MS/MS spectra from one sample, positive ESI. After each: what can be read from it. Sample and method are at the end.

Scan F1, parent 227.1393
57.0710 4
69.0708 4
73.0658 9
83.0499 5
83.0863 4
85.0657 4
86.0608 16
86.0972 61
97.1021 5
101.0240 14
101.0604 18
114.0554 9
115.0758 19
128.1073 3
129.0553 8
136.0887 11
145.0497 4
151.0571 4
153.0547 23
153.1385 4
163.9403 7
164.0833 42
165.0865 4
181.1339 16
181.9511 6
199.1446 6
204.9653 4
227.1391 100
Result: Precursor loses CH2O2 to 181.1339. Ion C11H19N2O3+, likely [M+H]+ of C11H18N2O3; structure open. This scan alone may not settle the call. Estimated probability 0.91. Elutes at 5.6 min.

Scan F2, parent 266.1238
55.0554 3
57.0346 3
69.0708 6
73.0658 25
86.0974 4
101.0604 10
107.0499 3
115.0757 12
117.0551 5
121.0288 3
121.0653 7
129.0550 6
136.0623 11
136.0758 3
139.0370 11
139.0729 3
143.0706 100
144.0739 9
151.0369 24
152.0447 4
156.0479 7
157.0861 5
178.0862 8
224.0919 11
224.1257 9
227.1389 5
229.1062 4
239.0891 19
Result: Small ions: 136.0623 C5H6N5+, 129.0550 C6H9O3+, 115.0757 C6H11O2+, 101.0604 C5H9O2+. Elutes at 5.6 min.

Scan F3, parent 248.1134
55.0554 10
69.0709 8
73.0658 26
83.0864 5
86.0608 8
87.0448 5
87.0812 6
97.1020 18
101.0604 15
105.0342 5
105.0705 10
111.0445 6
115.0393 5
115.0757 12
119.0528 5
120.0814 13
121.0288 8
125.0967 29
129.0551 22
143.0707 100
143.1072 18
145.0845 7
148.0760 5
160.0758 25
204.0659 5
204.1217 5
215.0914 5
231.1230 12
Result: Ion formula probably C10H18NO6+. This scan alone may not settle the call. Estimated probability 0.61. Elutes at 5.6 min.

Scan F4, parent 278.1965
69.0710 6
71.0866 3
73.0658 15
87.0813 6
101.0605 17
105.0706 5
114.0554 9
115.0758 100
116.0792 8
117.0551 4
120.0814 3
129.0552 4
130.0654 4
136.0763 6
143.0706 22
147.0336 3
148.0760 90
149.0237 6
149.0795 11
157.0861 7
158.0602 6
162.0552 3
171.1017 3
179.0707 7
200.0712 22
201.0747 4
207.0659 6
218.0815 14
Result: Small ions: 115.0758 C6H11O2+, 101.0605 C5H9O2+, 87.0813 C5H11O+. Ranked ion formulas (unconfirmed): C13H28NO5+ 0.27. Elutes at 5.6 min.

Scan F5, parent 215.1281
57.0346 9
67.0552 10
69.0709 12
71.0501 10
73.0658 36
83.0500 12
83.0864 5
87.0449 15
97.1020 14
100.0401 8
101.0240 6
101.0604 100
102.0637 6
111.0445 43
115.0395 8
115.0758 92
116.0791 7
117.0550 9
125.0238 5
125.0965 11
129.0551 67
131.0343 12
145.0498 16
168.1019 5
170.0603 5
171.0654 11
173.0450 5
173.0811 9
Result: Precursor loses C6H10O4 to 69.0709. Ion formula probably C11H19O4+. Estimated probability 0.53. Elutes at 5.6 min.

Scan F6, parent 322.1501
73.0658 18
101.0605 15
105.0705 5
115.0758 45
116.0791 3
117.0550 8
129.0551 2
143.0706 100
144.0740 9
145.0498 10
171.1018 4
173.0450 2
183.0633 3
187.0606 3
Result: Ion formula probably C13H24NO8+. Estimated probability 0.75. Elutes at 5.6 min.

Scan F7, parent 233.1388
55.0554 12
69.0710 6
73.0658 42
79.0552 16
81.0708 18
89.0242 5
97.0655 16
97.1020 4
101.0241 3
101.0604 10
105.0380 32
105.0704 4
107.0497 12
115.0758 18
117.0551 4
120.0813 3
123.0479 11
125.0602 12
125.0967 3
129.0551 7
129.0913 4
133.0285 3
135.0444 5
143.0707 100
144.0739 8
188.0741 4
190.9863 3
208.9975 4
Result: Ion formula probably C11H21O5+. The call may need more than this one scan. Estimated probability 0.57. Elutes at 5.6 min.

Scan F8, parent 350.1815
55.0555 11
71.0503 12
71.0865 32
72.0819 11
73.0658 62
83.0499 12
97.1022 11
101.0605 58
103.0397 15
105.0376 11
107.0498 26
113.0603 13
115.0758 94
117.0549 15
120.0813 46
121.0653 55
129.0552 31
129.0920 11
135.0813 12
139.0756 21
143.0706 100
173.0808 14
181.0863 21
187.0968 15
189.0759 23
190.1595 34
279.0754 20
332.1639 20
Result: Ion formula probably C15H28NO8+. Estimated probability 0.75. Elutes at 5.6 min.

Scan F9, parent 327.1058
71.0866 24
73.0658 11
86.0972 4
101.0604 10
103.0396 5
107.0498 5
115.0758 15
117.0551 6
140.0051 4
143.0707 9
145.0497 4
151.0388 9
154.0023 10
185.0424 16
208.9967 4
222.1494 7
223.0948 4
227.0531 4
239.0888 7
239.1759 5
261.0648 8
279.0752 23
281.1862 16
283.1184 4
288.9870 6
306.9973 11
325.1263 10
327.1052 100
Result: Small ions: 117.0551 C5H9O3+, 115.0758 C6H11O2+, 107.0498 C7H7O+, 103.0396 C4H7O3+, 101.0604 C5H9O2+, 86.0972 C5H12N+. Possible markers: 86.0972 (leucine or isoleucine immonium). Elutes at 5.7 min.

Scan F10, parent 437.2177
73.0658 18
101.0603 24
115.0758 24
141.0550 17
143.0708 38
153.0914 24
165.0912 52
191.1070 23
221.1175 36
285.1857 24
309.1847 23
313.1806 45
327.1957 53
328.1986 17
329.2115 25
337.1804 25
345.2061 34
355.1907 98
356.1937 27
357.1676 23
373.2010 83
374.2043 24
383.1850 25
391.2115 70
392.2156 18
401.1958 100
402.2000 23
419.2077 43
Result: Precursor loses H2O to 419.2077. Small ions: 141.0550 C7H9O3+, 115.0758 C6H11O2+, 101.0603 C5H9O2+. Ranked ion formulas (unconfirmed): C23H33O8+ 0.89. The first would be C23H32O8 as [M+H]+. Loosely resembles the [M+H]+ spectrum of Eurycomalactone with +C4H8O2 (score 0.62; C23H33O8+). Elutes at 5.7 min.

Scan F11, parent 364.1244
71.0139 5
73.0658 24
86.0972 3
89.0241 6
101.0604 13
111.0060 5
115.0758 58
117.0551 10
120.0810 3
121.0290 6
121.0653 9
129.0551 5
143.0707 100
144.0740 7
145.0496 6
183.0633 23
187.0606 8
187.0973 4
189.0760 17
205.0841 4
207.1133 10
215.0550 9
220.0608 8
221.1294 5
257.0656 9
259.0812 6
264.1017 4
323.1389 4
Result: Small ions: 121.0653 C8H9O+, 117.0551 C5H9O3+, 115.0758 C6H11O2+, 101.0604 C5H9O2+, 89.0241 C3H5O3+. Ranked ion formulas (unconfirmed): C14H22NO10+ 0.29. Elutes at 5.7 min.

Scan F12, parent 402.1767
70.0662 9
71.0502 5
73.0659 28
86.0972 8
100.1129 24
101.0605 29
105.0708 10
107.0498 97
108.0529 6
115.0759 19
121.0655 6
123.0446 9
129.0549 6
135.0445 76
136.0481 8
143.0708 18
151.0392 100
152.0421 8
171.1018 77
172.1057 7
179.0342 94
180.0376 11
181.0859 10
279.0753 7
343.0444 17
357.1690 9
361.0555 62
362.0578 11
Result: Small ions: 123.0446 C7H7O2+, 121.0655 C8H9O+, 115.0759 C6H11O2+, 107.0498 C7H7O+, 105.0708 C8H9+, 101.0605 C5H9O2+, 100.1129 C6H14N+, 86.0972 C5H12N+. Ranked ion formulas (unconfirmed): C18H28NO9+ 0.19. Elutes at 5.7 min.

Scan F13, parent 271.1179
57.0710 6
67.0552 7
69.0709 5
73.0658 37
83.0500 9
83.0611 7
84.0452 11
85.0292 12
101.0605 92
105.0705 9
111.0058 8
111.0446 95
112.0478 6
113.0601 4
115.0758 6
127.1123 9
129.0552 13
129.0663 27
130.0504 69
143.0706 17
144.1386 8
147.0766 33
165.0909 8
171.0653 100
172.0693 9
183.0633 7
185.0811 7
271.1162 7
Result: Small ions: 147.0766 C5H11N2O3+, 129.0663 C5H9N2O2+, 129.0552 C6H9O3+, 111.0446 C6H7O2+, 105.0705 C8H9+, 101.0605 C5H9O2+, 85.0292 C4H5O2+, 84.0452 C4H6NO+. Elutes at 5.7 min.

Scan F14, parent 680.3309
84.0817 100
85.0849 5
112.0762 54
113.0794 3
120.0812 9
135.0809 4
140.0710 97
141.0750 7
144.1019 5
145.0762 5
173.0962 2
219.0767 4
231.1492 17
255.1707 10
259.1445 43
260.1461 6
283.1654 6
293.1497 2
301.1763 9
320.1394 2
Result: Small ions: 145.0762 C9H9N2+, 140.0710 C7H10NO2+, 120.0812 C8H10N+, 112.0762 C6H10NO+, 84.0817 C5H10N+. Possible markers: 84.0817 (lysine or pipecolate immonium). Elutes at 5.7 min.

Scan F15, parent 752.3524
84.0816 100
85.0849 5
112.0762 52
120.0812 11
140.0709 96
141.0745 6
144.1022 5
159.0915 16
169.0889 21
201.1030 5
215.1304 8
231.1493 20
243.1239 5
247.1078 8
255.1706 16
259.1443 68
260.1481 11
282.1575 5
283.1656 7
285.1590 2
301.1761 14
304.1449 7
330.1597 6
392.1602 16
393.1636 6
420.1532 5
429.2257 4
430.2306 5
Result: Small ions: 159.0915 C10H11N2+, 144.1022 C7H14NO2+, 140.0709 C7H10NO2+, 120.0812 C8H10N+, 112.0762 C6H10NO+, 84.0816 C5H10N+. Possible markers: 159.0915 (tryptophan immonium), 84.0816 (lysine or pipecolate immonium). Elutes at 5.7 min.

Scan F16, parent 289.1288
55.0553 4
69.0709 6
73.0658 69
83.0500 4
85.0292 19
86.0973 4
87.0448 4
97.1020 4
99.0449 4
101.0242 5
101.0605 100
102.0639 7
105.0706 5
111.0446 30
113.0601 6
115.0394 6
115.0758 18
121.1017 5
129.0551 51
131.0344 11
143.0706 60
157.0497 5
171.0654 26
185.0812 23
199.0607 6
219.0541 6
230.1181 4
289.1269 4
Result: Small ions: 131.0344 C5H7O4+, 129.0551 C6H9O3+, 115.0758 C6H11O2+, 115.0394 C5H7O3+, 113.0601 C6H9O2+, 111.0446 C6H7O2+, 101.0605 C5H9O2+, 85.0292 C4H5O2+. Elutes at 5.7 min.

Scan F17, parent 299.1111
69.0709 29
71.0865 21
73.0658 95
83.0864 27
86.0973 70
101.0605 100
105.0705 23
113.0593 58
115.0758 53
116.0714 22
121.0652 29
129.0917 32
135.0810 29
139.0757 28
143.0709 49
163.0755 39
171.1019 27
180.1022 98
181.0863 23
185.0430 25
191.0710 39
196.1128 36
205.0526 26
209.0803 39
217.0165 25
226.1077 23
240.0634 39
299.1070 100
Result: Small ions: 135.0810 C9H11O+, 129.0917 C7H13O2+, 121.0652 C8H9O+, 115.0758 C6H11O2+, 105.0705 C8H9+, 101.0605 C5H9O2+, 86.0973 C5H12N+, 83.0864 C6H11+. Possible markers: 86.0973 (leucine or isoleucine immonium). Elutes at 5.7 min.

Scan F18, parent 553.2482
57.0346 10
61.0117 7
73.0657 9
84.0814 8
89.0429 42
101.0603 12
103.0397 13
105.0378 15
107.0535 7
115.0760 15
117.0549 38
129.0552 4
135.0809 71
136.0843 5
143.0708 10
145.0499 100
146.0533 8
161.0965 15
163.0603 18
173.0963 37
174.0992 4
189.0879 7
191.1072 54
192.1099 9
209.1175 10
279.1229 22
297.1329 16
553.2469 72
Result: Small ions: 135.0809 C9H11O+, 117.0549 C5H9O3+, 115.0760 C6H11O2+, 103.0397 C4H7O3+, 101.0603 C5H9O2+, 84.0814 C5H10N+, 73.0657 C4H9O+. Ranked ion formulas (unconfirmed): C28H41O9S+ 0.09. Elutes at 5.7 min.

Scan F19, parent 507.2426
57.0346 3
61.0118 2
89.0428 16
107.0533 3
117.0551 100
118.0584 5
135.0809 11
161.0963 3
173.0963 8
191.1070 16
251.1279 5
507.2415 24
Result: Ion formula probably C27H39O7S+. Estimated probability 0.58. Elutes at 5.7 min.
Chance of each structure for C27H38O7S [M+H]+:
- CSCCCOCC(O)COc1ccc(C(C)(C)c2ccc(OCC(O)COC(C)=O)cc2)cc1 (in silico) (15%)
- none of these (85%)

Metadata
Species: Fusarium fujikuroi
Mass spectrometer: Q Exactive
This injection: treatment: conditioned medium of R. solanacearum GMI1000 (ralsolamycin producer); medium: high-nitrogen ICI medium (60 mM NH4NO3); material: culture extract
Project: Fusarium
Accession: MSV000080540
